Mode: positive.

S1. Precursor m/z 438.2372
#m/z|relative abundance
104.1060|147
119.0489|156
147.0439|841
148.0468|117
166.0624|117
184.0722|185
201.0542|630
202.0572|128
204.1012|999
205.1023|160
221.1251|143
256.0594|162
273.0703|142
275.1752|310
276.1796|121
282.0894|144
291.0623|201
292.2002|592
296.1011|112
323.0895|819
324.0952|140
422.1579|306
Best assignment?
Tentatively Dicoumaroyl Spermidine, O=C(C=Cc1ccc(O)cc1)NCCCCNCCCNC(=O)C=Cc1ccc(O)cc1 or a related isomer (C25H31N3O4, [M+H]+). Confidence 0.56. Eluted at 3.8 min.
Structure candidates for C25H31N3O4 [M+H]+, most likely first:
- Dicoumaroyl Spermidine, O=C(C=Cc1ccc(O)cc1)NCCCCNCCCNC(=O)C=Cc1ccc(O)cc1, p=26%
- O=C1CC(c2ccc(O)cc2)NCCCN(C(=O)C=Cc2ccc(O)cc2)CCCCN1, p=11%
- O=C1CC(c2ccc(O)cc2)NCCCCN(C(=O)C=Cc2ccc(O)cc2)CCCN1 (in silico), p=3%
- none of these, p=60%
Fragment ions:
- 104.1060 C5H14NO+
- 119.0489 C8H7O+
- 147.0439 C9H7O2+
- 166.0624 C9H10O3+•
- 201.0542 C12H9O3+
- 204.1012 C12H14NO2+
- 256.0594 C14H10NO4+
- 275.1752 C16H23N2O2+
- 282.0894 C17H14O4+•
- 292.2002 C16H26N3O2+
- 296.1011 C16H14N3O3+

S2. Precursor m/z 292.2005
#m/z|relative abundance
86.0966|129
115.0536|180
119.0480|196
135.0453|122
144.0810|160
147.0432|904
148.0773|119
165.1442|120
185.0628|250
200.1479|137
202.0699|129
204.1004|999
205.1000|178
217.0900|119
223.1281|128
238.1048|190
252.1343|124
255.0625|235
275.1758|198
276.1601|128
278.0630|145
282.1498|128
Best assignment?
Ion formula probably C16H26N3O2+. Much of the strong signal is not assigned to this ion. Eluted at 3.9 min.

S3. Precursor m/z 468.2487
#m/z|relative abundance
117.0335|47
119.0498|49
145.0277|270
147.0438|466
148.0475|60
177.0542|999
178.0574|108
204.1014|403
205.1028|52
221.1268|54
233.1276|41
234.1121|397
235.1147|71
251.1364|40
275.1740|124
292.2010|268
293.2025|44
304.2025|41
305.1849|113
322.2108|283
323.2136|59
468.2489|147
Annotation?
Tentatively COc1cc(C=CC(=O)NCCCCN(CCCN)C(=O)C=Cc2ccc(O)cc2)ccc1O or a related isomer (C26H33N3O5, [M+H]+). Likely class: Cinnamic acids and derivatives. Confidence 0.53. Eluted at 4.0 min.
Structure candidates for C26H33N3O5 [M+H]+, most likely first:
- COc1cc(C=CC(=O)NCCCCN(CCCN)C(=O)C=Cc2ccc(O)cc2)ccc1O, p=12%
- COc1cc(C=CC(=O)NCCCCNCCCNC(=O)C=Cc2ccc(O)cc2)ccc1O, p=11%
- COc1cc(C=CC(=O)N(CCCCN)CCCNC(=O)C=Cc2ccc(O)cc2)ccc1O, p=10%
- COc1cc(C=CC(=O)NCCCNCCCCNC(=O)C=Cc2ccc(O)cc2)ccc1O, p=5%
- none of these, p=62%
Fragment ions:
- 117.0335 C8H5O+
- 119.0498 C8H7O+
- 145.0277 C9H5O2+
- 147.0438 C9H7O2+
- 177.0542 C10H9O3+
- 204.1014 C12H14NO2+
- 221.1268 C12H17N2O2+
- 233.1276 C13H17N2O2+
- 234.1121 C13H16NO3+
- 275.1740 C16H23N2O2+
- 292.2010 C16H26N3O2+
- 305.1849 C17H25N2O3+
- 322.2108 C17H28N3O3+
- 468.2489 C26H34N3O5+ (precursor)

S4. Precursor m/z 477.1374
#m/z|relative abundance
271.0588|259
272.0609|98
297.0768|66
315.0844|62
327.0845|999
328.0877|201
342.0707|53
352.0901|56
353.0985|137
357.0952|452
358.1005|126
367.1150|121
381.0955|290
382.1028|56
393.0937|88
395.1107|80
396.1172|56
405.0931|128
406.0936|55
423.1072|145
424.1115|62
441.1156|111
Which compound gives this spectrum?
[M+H]+ of C23H24O11; probably COc1cc(-c2cc(=O)c3c(O)c(C4OC(CO)C(O)C(O)C4O)c(OC)cc3o2)ccc1O or a near isomer. Confidence 0.81. Eluted at 4.0 min.
Fragment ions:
- 271.0588 C15H11O5+
- 297.0768 C17H13O5+
- 315.0844 C17H15O6+
- 327.0845 C18H15O6+
- 357.0952 C19H17O7+
- 367.1150 C21H19O6+
- 381.0955 C21H17O7+ loss of C2H8O4
- 393.0937 C22H17O7+ loss of CH8O4
- 395.1107 C22H19O7+ loss of CH6O4
- 423.1072 C23H19O8+ loss of 3 H2O
- 441.1156 C23H21O9+ loss of 2 H2O

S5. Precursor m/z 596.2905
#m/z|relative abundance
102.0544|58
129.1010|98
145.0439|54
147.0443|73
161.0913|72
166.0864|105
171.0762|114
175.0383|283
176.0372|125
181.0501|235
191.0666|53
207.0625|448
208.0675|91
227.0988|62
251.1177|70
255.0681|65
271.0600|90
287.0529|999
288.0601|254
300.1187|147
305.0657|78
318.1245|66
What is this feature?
Small ions: 161.0913 C6H13N2O3+, 102.0544 C4H8NO2+. No confident formula. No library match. Eluted at 4.0 min.

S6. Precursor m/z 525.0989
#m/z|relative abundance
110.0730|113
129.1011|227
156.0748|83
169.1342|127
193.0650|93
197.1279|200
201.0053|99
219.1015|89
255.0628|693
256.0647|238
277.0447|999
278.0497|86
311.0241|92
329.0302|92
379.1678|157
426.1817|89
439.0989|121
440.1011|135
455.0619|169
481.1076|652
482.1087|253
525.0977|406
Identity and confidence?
Precursor loses CO2 to 481.1076, C3H2O3 to 439.0989. No confident formula. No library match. Eluted at 4.1 min.

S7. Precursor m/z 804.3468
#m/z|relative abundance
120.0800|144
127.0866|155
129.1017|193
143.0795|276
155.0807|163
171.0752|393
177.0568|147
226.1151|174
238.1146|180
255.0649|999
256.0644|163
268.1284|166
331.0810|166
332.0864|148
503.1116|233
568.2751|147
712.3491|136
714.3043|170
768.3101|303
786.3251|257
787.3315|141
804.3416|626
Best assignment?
Small ions: 171.0752 C7H11N2O3+, 127.0866 C6H11N2O+, 120.0800 C8H10N+. No confident formula. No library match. Eluted at 4.1 min.

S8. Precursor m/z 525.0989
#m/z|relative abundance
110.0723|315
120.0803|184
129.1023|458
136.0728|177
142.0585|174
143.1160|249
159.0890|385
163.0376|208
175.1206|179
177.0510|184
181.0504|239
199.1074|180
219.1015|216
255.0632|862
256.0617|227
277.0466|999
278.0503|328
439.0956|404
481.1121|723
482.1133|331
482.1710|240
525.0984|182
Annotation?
Small ions: 129.1023 C6H13N2O+, 120.0803 C8H10N+. Possible markers: 120.0803 (phenylalanine immonium). No confident formula. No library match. Eluted at 4.1 min.

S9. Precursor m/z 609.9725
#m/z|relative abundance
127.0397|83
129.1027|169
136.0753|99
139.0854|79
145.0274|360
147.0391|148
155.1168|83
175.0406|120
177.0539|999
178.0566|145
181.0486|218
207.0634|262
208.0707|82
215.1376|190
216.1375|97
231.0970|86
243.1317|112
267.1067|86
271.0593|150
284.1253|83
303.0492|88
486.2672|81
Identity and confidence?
Small ions: 129.1027 C6H13N2O+. No confident formula. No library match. Eluted at 4.2 min.

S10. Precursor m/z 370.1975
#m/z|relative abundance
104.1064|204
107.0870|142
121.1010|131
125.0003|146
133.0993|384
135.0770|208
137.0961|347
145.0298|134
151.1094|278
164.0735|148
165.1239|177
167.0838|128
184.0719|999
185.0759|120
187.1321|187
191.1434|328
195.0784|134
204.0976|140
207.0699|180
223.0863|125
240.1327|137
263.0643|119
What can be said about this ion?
Small ions: 137.0961 C9H13O+, 121.1010 C9H13+, 104.1064 C5H14NO+. Possible markers: 104.1064 (choline). No confident formula. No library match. Eluted at 4.2 min.

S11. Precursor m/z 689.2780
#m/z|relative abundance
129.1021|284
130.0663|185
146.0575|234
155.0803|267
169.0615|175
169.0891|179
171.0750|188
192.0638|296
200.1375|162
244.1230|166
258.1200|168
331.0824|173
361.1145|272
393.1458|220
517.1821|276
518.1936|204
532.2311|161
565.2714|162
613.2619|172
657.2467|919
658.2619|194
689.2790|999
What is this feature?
Ion C34H42N4NaO10+, likely [M+Na]+ of C34H42N4O10; structure open. Likely class: Tetrapyrroles and derivatives. This ion alone may not settle the call. Confidence 0.83. Eluted at 4.3 min.
Fragment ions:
- 129.1021 C6H13N2O+
- 146.0575 C7H9NNaO+
- 155.0803 C7H11N2O2+
- 169.0615 C10H10NaO+
- 169.0891 C12H11N+•
- 171.0750 C7H11N2O3+
- 192.0638 C8H8N4O2+•
- 200.1375 C7H19N3NaO2+
- 258.1200 C12H17N3NaO2+
- 658.2619 C33H39N4NaO9+•
- 689.2790 C34H42N4NaO10+ (precursor)

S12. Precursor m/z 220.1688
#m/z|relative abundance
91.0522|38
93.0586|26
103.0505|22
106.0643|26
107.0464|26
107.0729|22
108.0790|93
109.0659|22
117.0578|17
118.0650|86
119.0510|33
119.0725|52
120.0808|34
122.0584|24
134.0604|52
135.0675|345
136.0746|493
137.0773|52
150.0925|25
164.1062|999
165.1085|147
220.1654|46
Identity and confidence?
[M+H]+ of C14H21NO; best candidate, uncertain: 6-Ethoxy-2,3,4-trimethyl-1,2,3,4-tetrahydroquinoline, CCOc1ccc2c(c1)C(C)CC(C)(C)N2. Likely class: Quinolines and derivatives. Confidence 0.56. Eluted at 4.4 min.
Structure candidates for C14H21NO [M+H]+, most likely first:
- 6-Ethoxy-2,3,4-trimethyl-1,2,3,4-tetrahydroquinoline, CCOc1ccc2c(c1)C(C)CC(C)(C)N2, p=56%
- 8-ethoxy-2,2,4-trimethyl-3,4-dihydro-1H-quinoline, CCOc1cccc2c1NC(C)(C)CC2C, p=22%
- 7-ethoxy-2,2,4-trimethyl-3,4-dihydro-1H-quinoline, CCOc1ccc2c(c1)NC(C)(C)CC2C, p=5%
- 7-ethoxy-1,1,3-trimethyl-2,3-dihydroinden-4-amine, CCOc1ccc(N)c2c1C(C)(C)CC2C, p=4%
- none of these, p=13%
Fragment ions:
- 118.0650 C8H8N+
- 134.0604 C8H8NO+ loss of C6H14
- 135.0675 C8H9NO+•
- 136.0746 C8H10NO+ loss of C6H12
- 164.1062 C10H14NO+ loss of C4H8

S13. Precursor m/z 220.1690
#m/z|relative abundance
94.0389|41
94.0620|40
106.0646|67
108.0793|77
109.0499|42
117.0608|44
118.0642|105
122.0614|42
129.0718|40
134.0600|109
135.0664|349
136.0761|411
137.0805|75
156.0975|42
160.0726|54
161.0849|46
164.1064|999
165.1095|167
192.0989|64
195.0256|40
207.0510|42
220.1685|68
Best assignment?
Ion formula probably C14H22NO+. The call may need more than this one scan. Confidence 0.80. Eluted at 4.4 min.
Structure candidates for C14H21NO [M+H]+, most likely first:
- 6-Ethoxy-2,3,4-trimethyl-1,2,3,4-tetrahydroquinoline, CCOc1ccc2c(c1)C(C)CC(C)(C)N2, p=30%
- 8-ethoxy-2,2,4-trimethyl-3,4-dihydro-1H-quinoline, CCOc1cccc2c1NC(C)(C)CC2C, p=16%
- 7-ethoxy-2,2,4-trimethyl-3,4-dihydro-1H-quinoline, CCOc1ccc2c(c1)NC(C)(C)CC2C, p=4%
- 7-ethoxy-1,1,3-trimethyl-2,3-dihydroinden-4-amine, CCOc1ccc(N)c2c1C(C)(C)CC2C, p=3%
- none of these, p=47%
Fragment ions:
- 106.0646 C7H8N+
- 118.0642 C8H8N+
- 134.0600 C8H8NO+ loss of C6H14
- 136.0761 C8H10NO+ loss of C6H12
- 164.1064 C10H14NO+ loss of C4H8
- 220.1685 C14H22NO+ (precursor)

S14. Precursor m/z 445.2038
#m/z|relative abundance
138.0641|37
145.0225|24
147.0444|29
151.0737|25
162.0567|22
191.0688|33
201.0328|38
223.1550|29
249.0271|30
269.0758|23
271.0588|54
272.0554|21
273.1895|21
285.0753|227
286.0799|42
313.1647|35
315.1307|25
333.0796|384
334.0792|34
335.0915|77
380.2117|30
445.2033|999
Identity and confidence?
Ion C19H34NaO10+, likely [M+Na]+ of C19H34O10; structure open. Eluted at 4.7 min.

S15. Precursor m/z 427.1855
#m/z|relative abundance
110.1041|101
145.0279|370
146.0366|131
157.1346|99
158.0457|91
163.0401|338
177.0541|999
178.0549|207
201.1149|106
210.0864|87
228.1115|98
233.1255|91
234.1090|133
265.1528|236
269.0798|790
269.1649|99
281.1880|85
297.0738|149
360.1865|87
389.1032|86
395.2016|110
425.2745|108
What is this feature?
Ion C23H27N2O6+, likely [M+H]+ of C23H26N2O6; structure open. Confidence 0.77. Eluted at 4.7 min.
Fragment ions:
- 145.0279 C9H5O2+
- 146.0366 C9H6O2+•
- 177.0541 C10H9O3+
- 201.1149 C13H15NO+•
- 265.1528 C14H21N2O3+
- 269.0798 C16H13O4+
- 269.1649 C17H21N2O+
- 281.1880 C20H25O+
- 297.0738 C17H13O5+

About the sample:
Source given for the study: Mus musculus
Mass spectrometer: maXis
Study design: Control mouse dataset with aqueous (A) and organic (B) extraction fractions of numbered samples, plus chow, stool, control and QC samples. Runs are triplicate injections of each sample.
Preparation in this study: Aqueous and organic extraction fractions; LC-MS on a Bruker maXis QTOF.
This injection: material: chow diet; extract: aqueous
Dataset: Mouse dataset
Repository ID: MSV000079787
